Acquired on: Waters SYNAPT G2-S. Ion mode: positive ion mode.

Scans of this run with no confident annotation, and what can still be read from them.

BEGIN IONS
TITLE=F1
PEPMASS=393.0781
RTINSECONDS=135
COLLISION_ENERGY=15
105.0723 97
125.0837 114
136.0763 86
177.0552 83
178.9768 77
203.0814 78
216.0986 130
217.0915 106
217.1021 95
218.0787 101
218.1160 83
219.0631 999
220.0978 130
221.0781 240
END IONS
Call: Formula candidates: C14H21N2O7S2+, score 0.21. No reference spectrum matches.

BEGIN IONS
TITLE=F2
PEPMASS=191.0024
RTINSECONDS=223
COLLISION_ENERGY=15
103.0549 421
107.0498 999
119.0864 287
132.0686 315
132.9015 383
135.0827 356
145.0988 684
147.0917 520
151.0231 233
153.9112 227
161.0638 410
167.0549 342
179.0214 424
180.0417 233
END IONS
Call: Formula: undetermined. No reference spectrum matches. The spectrum may be mixed.

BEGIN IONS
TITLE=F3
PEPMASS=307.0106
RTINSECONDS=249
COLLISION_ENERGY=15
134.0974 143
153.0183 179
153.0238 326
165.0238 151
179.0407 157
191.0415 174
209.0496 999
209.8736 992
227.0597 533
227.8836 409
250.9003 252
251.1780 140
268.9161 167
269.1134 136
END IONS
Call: Formula: undetermined. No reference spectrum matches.

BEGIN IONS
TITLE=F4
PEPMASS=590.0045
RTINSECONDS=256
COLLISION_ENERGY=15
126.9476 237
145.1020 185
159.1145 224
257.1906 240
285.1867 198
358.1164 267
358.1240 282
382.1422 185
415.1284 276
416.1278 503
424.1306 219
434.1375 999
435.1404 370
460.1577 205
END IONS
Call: Fragments with one fitting formula: 145.1020 C11H13+. Formula: undetermined. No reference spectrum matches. The spectrum may be mixed.

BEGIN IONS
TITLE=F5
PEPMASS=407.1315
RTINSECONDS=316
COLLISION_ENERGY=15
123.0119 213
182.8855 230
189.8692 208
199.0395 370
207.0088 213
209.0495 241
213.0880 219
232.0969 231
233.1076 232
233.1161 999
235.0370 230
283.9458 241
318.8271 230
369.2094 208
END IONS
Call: Formula candidates: C14H24N4O8P+, score 0.08. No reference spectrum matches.

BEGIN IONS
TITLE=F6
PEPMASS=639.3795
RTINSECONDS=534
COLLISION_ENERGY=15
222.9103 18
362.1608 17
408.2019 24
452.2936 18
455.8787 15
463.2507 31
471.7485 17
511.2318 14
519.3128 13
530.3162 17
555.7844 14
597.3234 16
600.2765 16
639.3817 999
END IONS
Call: Reads as multiply charged ion. This ion alone may not settle the call.

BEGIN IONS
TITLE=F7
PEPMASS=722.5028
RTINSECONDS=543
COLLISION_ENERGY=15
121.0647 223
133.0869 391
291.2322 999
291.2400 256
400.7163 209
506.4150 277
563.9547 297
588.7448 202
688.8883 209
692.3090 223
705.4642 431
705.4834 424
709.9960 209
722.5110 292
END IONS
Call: Formula candidates: C37H72NO12+, score 0.29. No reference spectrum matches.

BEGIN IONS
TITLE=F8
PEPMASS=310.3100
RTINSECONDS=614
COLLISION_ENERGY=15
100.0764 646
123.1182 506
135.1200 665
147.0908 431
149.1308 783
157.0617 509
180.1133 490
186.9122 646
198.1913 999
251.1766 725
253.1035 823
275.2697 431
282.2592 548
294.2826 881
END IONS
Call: Tentative composition C20H40NO+. The call may need more than this one scan. Much of the strong signal is not assigned to this ion.

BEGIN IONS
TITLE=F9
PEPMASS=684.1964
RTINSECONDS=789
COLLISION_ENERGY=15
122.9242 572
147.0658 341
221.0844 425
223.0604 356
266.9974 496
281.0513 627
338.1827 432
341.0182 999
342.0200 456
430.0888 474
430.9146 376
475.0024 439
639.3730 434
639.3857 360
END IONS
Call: Reads as siloxane background ion. This scan alone may not settle the call. The spectrum may be mixed.

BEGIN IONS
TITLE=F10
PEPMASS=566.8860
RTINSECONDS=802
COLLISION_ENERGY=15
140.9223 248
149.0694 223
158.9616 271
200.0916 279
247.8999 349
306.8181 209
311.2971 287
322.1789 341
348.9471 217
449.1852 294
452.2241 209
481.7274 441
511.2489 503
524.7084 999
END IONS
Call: Likely salt cluster ion: C8O8F12Na5+. This scan alone may not settle the call.
